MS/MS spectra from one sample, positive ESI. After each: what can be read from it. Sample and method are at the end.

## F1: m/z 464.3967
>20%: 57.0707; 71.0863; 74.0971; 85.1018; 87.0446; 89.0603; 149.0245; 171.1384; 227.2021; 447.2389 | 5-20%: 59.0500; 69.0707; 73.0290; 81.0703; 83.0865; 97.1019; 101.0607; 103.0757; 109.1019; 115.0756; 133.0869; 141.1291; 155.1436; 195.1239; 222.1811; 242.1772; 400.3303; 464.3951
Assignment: Tentative composition C25H54NO6+. Another ion of the same compound would help confirm this. Confidence 0.67. Eluted at 2.8 min.
Assigned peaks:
464.3951: C25H54NO6+ (precursor)
242.1772: C13H24NO3+
227.2021: C14H27O2+
195.1239: C8H19O5+
171.1384: C10H19O2+
155.1436: C10H19O+
141.1291: C9H17O+
115.0756: C6H11O2+
109.1019: C8H13+
103.0757: C5H11O2+
101.0607: C5H9O2+
97.1019: C7H13+
87.0446: C4H7O2+
85.1018: C6H13+
83.0865: C6H11+
81.0703: C6H9+
74.0971: C4H12N+
73.0290: C3H5O2+
71.0863: C5H11+
69.0707: C5H9+
59.0500: C3H7O+
57.0707: C4H9+

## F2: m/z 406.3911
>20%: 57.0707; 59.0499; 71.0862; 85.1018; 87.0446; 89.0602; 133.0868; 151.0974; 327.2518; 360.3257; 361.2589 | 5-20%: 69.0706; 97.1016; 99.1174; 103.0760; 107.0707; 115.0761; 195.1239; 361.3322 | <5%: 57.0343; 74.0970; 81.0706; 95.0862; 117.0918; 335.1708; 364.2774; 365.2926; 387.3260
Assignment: Likely formula C23H48O4 ([M+NH4]+, ion C23H52NO4+). Likely class: Organooxygen compounds. Confidence 0.75. Eluted at 2.9 min.
Ranked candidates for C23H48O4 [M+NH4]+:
2-[2-(2-heptadecoxyethoxy)ethoxy]ethanol, CCCCCCCCCCCCCCCCCOCCOCCOCCO (48%)
something else (52%)
Assigned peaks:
361.3322: C21H45O4+ loss of C2H7N
151.0974: C6H15O4+
117.0918: C6H13O2+
115.0761: C6H11O2+
107.0707: C4H11O3+
103.0760: C5H11O2+
99.1174: C7H15+
97.1016: C7H13+
87.0446: C4H7O2+
85.1018: C6H13+
71.0862: C5H11+
69.0706: C5H9+
59.0499: C3H7O+
57.0707: C4H9+

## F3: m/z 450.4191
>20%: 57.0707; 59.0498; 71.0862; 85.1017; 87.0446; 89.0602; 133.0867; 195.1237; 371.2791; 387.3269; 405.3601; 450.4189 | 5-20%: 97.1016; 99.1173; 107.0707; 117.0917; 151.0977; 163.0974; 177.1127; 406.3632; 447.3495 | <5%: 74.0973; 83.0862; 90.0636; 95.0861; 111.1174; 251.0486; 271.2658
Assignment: Neutral losses: C2H7N to 405.3601. Low-mass fragments fit 133.0867 C6H13O3+, 117.0917 C6H13O2+, 107.0707 C4H11O3+, 99.1173 C7H15+, 97.1016 C7H13+, 89.0602 C4H9O2+, 87.0446 C4H7O2+, 85.1017 C6H13+, 71.0862 C5H11+, 59.0498 C3H7O+, 57.0707 C4H9+. Formula: undetermined. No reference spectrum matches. Eluted at 2.9 min.

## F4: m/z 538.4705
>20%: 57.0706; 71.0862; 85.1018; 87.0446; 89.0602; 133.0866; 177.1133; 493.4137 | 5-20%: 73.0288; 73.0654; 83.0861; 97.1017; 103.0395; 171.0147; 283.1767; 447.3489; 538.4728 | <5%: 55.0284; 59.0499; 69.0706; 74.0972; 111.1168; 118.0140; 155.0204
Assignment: Tentatively CCCCCCCCCCCCCCCCCOCCOCCOCCOCCOCCOCCO or a related isomer (C29H60O7, [M+NH4]+). Likely class: Organooxygen compounds. Confidence 0.58. Eluted at 2.9 min.
Ranked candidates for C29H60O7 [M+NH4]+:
CCCCCCCCCCCCCCCCCOCCOCCOCCOCCOCCOCCO (58%)
something else (42%)
Assigned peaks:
538.4728: C29H64NO7+ (precursor)
493.4137: C27H57O7+ loss of C2H7N
283.1767: C12H27O7+
103.0395: C4H7O3+
97.1017: C7H13+
87.0446: C4H7O2+
85.1018: C6H13+
83.0861: C6H11+
73.0654: C4H9O+
73.0288: C3H5O2+
71.0862: C5H11+
69.0706: C5H9+
59.0499: C3H7O+
57.0706: C4H9+

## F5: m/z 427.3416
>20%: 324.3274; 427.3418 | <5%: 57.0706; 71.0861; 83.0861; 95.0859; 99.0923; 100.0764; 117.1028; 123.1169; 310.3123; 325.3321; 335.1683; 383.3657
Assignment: Ion formula C23H48NaO5+; adduct and structure open. Another ion of the same compound would help confirm this. Eluted at 2.9 min.

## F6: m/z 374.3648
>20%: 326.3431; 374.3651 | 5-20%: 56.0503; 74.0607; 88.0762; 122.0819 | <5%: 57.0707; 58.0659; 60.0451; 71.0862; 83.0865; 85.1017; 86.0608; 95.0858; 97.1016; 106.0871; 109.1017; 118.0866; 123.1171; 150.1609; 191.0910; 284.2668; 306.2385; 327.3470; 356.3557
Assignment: Tentatively N,N-bis(2-hydroxyethyl)octadecan-1-amine oxide, CCCCCCCCCCCCCCCCCC[N+]([O-])(CCO)CCO or a related isomer (C22H47NO3, [M+H]+). Likely class: Organonitrogen compounds. Confidence 0.60. Eluted at 2.9 min.
Ranked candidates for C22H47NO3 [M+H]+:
N,N-bis(2-hydroxyethyl)octadecan-1-amine oxide, CCCCCCCCCCCCCCCCCC[N+]([O-])(CCO)CCO (60%)
something else (40%)
Assigned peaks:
374.3651: C22H48NO3+ (precursor)
356.3557: C22H46NO2+ loss of H2O
326.3431: C21H44NO+ loss of CH4O2
122.0819: C4H12NO3+
118.0866: C5H12NO2+
88.0762: C4H10NO+
74.0607: C3H8NO+
58.0659: C3H8N+
57.0707: C4H9+
56.0503: C3H6N+

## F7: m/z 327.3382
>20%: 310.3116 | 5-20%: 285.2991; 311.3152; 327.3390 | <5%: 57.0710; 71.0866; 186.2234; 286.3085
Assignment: Tentatively N-(2-aminoethyl)octadecanamide, CCCCCCCCCCCCCCCCCC(=O)NCCN or a related isomer (C20H42N2O, [M+H]+). Confidence 0.65. Eluted at 2.9 min.
Ranked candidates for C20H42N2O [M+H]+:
N-(2-aminoethyl)octadecanamide, CCCCCCCCCCCCCCCCCC(=O)NCCN (65%)
something else (35%)
Assigned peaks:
327.3390: C20H43N2O+ (precursor)
310.3116: C20H40NO+ loss of NH3

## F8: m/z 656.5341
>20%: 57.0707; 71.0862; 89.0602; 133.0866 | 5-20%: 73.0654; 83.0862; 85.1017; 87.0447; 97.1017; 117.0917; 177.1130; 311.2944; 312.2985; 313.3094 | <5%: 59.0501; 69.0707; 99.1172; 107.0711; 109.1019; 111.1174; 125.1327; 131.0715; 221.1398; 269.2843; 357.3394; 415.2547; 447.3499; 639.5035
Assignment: [M+NH4]+ of C34H70O10; probably CCCCCCCCCCCCCCCCOCCOCCOCCOCCOCCOCCOCCOCCOCCO or a near isomer. Likely class: Organooxygen compounds. Confidence 0.71. Eluted at 2.9 min.
Ranked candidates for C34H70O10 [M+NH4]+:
CCCCCCCCCCCCCCCCOCCOCCOCCOCCOCCOCCOCCOCCOCCO (71%)
something else (29%)
Assigned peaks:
117.0917: C6H13O2+
97.1017: C7H13+
87.0447: C4H7O2+
85.1017: C6H13+
83.0862: C6H11+
73.0654: C4H9O+
71.0862: C5H11+
57.0707: C4H9+

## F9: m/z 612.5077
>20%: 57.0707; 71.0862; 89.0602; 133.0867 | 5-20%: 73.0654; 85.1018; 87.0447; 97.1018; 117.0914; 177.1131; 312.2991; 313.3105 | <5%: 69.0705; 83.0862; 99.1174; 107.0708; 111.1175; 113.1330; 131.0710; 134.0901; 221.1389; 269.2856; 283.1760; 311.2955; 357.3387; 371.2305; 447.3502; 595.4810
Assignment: Tentatively CCCCCCCCCCCCOCCOCCOCCOCCOCCOCCOCCOCCOCCCC or a related isomer (C32H66O9, [M+NH4]+). Likely class: Organooxygen compounds. Confidence 0.63. Eluted at 2.9 min.
Ranked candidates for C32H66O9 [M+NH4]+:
CCCCCCCCCCCCOCCOCCOCCOCCOCCOCCOCCOCCOCCCC (63%)
CCCCCCCCCCCCCCCCOCCOCCOCCOCCOCCOCCOCCOCCO (4%)
something else (33%)
Assigned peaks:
595.4810: C32H67O9+ loss of NH3
371.2305: C16H35O9+
313.3105: C20H41O2+
117.0914: C6H13O2+
97.1018: C7H13+
87.0447: C4H7O2+
85.1018: C6H13+
83.0862: C6H11+
73.0654: C4H9O+
71.0862: C5H11+
57.0707: C4H9+

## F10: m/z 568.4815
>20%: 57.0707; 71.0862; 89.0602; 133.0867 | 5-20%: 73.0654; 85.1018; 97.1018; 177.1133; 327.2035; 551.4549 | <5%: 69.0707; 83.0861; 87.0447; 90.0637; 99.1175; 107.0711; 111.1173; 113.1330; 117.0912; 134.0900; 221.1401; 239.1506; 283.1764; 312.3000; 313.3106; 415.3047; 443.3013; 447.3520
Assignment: Tentatively CCCCCCCCCCCCCCCCOCCOCCOCCOCCOCCOCCOCCO or a related isomer (C30H62O8, [M+NH4]+). Likely class: Organooxygen compounds. Confidence 0.68. Eluted at 2.9 min.
Ranked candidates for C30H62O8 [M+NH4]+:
CCCCCCCCCCCCCCCCOCCOCCOCCOCCOCCOCCOCCO (68%)
something else (32%)
Assigned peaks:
551.4549: C30H63O8+ loss of NH3
327.2035: C14H31O8+
117.0912: C6H13O2+
111.1173: C8H15+
97.1018: C7H13+
85.1018: C6H13+
83.0861: C6H11+
73.0654: C4H9O+
71.0862: C5H11+
57.0707: C4H9+

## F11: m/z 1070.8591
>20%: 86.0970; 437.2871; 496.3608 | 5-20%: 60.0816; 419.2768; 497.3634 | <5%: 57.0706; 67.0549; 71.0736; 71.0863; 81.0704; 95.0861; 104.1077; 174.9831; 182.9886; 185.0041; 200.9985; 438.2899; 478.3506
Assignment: Low-mass fragments fit 86.0970 C5H12N+, 60.0816 C3H10N+. Formula: undetermined. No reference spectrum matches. Eluted at 2.9 min.

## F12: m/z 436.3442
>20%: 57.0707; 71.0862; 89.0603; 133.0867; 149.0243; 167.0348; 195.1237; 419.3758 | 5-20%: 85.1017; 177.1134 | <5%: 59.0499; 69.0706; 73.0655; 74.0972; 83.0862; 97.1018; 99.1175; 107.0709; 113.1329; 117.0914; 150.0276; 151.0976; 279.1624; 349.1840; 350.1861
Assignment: Likely formula C26H42O4 ([M+NH4]+, ion C26H46NO4+). Confidence 0.81. Eluted at 2.9 min.
Assigned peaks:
167.0348: C8H7O4+
151.0976: C6H15O4+
149.0243: C8H5O3+
107.0709: C4H11O3+
85.1017: C6H13+
71.0862: C5H11+
59.0499: C3H7O+
57.0707: C4H9+

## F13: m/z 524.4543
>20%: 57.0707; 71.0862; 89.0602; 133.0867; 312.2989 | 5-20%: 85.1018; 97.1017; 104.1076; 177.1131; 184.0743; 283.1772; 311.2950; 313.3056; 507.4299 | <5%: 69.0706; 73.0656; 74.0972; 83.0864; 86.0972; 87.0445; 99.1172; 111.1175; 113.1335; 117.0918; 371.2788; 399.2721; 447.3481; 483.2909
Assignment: Tentatively CCCCCCCCCCCCCCCCOCCOCCOCCOCCOCCOCCO or a related isomer (C28H58O7, [M+NH4]+). Likely class: Organooxygen compounds. Confidence 0.63. Eluted at 2.9 min.
Ranked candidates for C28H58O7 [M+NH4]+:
CCCCCCCCCCCCCCCCOCCOCCOCCOCCOCCOCCO (63%)
something else (37%)
Assigned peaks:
507.4299: C28H59O7+ loss of NH3
283.1772: C12H27O7+
97.1017: C7H13+
85.1018: C6H13+
71.0862: C5H11+
57.0707: C4H9+

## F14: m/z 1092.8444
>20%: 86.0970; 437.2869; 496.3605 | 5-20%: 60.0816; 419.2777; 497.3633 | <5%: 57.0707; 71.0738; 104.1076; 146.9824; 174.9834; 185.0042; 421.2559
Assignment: Low-mass fragments fit 86.0970 C5H12N+, 60.0816 C3H10N+. Formula: undetermined. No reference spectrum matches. Eluted at 3.0 min.

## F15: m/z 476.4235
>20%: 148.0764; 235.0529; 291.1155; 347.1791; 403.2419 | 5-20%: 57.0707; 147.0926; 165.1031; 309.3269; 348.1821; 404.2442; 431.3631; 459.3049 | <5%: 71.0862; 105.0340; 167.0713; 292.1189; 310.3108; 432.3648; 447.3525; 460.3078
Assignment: Low-mass fragments fit 165.1031 C9H13N2O+, 147.0926 C9H11N2+, 57.0707 C4H9+. Formula: undetermined. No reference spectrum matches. Eluted at 3.0 min.

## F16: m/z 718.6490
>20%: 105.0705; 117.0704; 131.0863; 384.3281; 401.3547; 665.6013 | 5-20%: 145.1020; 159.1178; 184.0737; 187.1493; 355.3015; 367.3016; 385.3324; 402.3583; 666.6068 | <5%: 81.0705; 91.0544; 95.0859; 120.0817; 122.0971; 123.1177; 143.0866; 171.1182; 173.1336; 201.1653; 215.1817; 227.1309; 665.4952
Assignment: Low-mass fragments fit 159.1178 C12H15+, 145.1020 C11H13+, 131.0863 C10H11+, 117.0704 C9H9+, 105.0705 C8H9+. Candidate ion formulas, none certain: C44H84N3O4+ (score 0.21, explains 100%). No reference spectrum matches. Eluted at 3.0 min.

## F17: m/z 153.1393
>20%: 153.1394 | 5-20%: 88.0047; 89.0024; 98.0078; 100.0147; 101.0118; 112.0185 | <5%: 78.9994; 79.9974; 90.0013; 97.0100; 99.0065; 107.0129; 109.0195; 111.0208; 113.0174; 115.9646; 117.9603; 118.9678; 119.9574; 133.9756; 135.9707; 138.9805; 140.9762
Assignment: Tentative composition C9H17N2+. Another ion of the same compound would help confirm this. Eluted at 3.0 min.

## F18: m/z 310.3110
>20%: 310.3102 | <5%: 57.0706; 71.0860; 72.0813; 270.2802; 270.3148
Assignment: Candidate ion formulas, none certain: C20H40NO+ (score 0.71, explains 82%). If right, neutral C20H39NO, [M+H]+. Assuming C20H40NO+: main product ions: 270.2802 C17H36NO+, 72.0813 C4H10N+, 71.0860 C5H11+, 57.0706 C4H9+. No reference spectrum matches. Eluted at 3.0 min.

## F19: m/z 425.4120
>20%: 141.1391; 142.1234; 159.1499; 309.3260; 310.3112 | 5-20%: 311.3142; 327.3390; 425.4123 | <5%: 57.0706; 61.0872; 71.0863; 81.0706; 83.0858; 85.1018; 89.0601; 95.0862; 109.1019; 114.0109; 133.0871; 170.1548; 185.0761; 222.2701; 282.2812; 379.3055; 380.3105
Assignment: Likely formula C26H52N2O2 ([M+H]+, ion C26H53N2O2+). Confidence 0.89. Eluted at 3.0 min.
Ranked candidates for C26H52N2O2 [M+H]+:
CCCCCCCCCCCCCCCCCC(=O)NCCNC(=O)CCCCC (in silico) (11%)
something else (89%)
Assigned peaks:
425.4123: C26H53N2O2+ (precursor)
327.3390: C20H43N2O+ loss of C6H10O
310.3112: C20H40NO+
159.1499: C8H19N2O+
142.1234: C8H16NO+
141.1391: C8H17N2+
